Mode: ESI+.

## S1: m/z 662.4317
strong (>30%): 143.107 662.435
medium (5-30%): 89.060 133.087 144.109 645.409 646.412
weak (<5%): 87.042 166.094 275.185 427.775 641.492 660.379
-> Ion formula C30H64NO14+; adduct and structure open. This scan alone may not settle the call. Estimated probability 0.92. Retention time: 4.5 min.
Peak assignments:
662.435: C30H64NO14+ (precursor)
143.107: C8H15O2+
89.060: C4H9O2+

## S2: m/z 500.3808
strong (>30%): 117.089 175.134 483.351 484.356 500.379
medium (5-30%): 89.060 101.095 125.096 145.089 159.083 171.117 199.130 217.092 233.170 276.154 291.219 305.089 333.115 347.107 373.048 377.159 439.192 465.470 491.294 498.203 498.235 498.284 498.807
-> Ion formula C24H54NO9+; adduct and structure open. This scan alone may not settle the call. Much of the strong signal is not assigned to this ion. Retention time: 4.5 min.

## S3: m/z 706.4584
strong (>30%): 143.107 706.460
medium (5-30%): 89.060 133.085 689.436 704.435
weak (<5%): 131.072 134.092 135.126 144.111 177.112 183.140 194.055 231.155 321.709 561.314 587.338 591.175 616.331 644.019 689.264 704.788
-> Tentative composition C32H68NO15+. This scan alone may not settle the call. Retention time: 4.5 min.

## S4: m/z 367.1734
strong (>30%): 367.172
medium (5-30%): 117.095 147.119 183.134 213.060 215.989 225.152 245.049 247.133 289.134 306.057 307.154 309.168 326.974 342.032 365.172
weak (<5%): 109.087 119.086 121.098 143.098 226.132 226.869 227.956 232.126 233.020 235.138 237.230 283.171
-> Tentative composition C17H28NaO7+. This scan alone may not settle the call. Retention time: 4.5 min.

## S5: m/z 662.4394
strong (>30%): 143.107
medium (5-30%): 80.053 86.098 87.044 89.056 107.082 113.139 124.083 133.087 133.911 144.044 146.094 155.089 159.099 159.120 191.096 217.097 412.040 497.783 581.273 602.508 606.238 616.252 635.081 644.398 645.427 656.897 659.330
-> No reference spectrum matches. No confident formula. By mass alone: 143.107 C8H15O2+, 87.044 C4H7O2+. Retention time: 4.5 min.

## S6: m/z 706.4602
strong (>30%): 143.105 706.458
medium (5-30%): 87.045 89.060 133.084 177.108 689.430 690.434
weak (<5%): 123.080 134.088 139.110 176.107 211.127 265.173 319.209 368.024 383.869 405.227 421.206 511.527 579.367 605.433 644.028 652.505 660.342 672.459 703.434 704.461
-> Tentative composition C32H68NO15+. Estimated probability 0.58. Retention time: 4.5 min.
Peak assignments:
706.458: C32H68NO15+ (precursor)
689.430: C32H65O15+ loss of NH3
319.209: C16H31O6+
176.107: C11H14NO+
143.105: C8H15O2+
123.080: C8H11O+
89.060: C4H9O2+

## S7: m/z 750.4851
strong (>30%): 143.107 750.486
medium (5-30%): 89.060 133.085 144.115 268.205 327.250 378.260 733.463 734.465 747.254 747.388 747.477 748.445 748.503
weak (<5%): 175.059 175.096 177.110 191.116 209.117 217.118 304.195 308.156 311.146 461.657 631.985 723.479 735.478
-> Tentative composition C34H72NO16+. This scan alone may not settle the call. Estimated probability 0.66. Retention time: 4.6 min.
Peak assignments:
750.486: C34H72NO16+ (precursor)
327.250: C19H35O4+
311.146: C16H23O6+
268.205: C19H26N+
209.117: C12H17O3+
175.096: C8H15O4+
175.059: C7H11O5+
143.107: C8H15O2+
89.060: C4H9O2+
Ranked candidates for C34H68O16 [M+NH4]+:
CCCCCC(=O)OCCOCCOCCOCCOCCOCCOCCOCCOCCOCCOCCOCCOCCOCCO (in silico): 0.13
something else: 0.87

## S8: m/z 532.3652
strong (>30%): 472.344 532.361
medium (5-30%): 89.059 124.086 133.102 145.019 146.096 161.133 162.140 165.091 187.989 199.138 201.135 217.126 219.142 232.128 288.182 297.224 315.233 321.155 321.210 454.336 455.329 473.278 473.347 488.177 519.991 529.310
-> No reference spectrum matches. No confident formula. Precursor loses C2H4O2 to 472.344. By mass alone: 161.133 C12H17+, 146.096 C10H12N+, 124.086 C6H10N3+, 89.059 C4H9O2+. Possible markers: 89.059 (polyethylene glycol unit). Retention time: 4.6 min.

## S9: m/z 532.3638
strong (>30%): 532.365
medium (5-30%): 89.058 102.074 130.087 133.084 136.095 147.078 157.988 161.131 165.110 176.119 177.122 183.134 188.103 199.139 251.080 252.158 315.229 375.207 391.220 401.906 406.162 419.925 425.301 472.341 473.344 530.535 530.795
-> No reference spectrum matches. No confident formula. Precursor loses C2H4O2 to 472.341. By mass alone: 130.087 C6H12NO2+. Retention time: 4.6 min.

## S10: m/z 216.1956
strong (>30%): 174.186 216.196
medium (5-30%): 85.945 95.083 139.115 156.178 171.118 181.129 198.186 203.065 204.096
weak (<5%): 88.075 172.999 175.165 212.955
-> Likely formula C12H25NO2 ([M+H]+, ion C12H26NO2+). Likely class: Carboxylic acids and derivatives. This scan alone may not settle the call. Estimated probability 0.93. Retention time: 4.6 min.
Peak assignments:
216.196: C12H26NO2+ (precursor)
198.186: C12H24NO+ loss of H2O
174.186: C10H24NO+ loss of C2H2O
88.075: C4H10NO+
Ranked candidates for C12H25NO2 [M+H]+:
CCCCCCCCN(CCO)C(C)=O (in silico): 0.18
something else: 0.82

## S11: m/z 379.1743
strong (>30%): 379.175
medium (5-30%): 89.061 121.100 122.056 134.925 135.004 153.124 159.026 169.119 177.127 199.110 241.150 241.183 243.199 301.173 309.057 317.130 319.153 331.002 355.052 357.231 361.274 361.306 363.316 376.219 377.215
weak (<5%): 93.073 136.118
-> Tentative composition C20H27O7+. This scan alone may not settle the call. Retention time: 4.6 min.

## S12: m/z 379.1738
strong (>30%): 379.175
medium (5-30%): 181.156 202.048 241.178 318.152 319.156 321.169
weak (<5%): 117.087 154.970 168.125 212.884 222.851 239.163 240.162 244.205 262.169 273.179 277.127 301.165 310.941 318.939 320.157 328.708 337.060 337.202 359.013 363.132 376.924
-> Tentative composition C20H27O7+. This scan alone may not settle the call. Retention time: 4.6 min.

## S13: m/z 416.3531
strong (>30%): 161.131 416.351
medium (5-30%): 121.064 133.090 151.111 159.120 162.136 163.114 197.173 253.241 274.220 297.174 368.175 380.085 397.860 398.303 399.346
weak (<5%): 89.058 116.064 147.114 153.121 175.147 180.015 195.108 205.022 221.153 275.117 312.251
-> Tentative composition C27H46NO2+. Retention time: 4.7 min.

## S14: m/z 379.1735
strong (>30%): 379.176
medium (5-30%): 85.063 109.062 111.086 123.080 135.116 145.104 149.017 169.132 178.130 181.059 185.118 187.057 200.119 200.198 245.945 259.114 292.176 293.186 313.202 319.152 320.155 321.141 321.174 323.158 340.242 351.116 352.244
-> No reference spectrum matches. No confident formula. Precursor loses C2H4O2 to 319.152. By mass alone: 135.116 C10H15+. Retention time: 4.7 min.

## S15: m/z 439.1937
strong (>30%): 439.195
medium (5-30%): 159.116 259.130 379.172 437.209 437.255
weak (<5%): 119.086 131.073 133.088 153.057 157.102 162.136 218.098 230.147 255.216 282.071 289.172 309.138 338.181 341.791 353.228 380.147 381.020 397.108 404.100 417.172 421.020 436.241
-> Tentative composition C20H32NaO9+. This scan alone may not settle the call. Retention time: 4.7 min.

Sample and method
Sample origin: Homo sapiens
MS platform: maXis
Study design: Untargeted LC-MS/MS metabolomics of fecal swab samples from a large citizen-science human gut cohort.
Material: feces
Extract: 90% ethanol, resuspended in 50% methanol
Project: AmericanGut3K dataset
Tags: Fecal
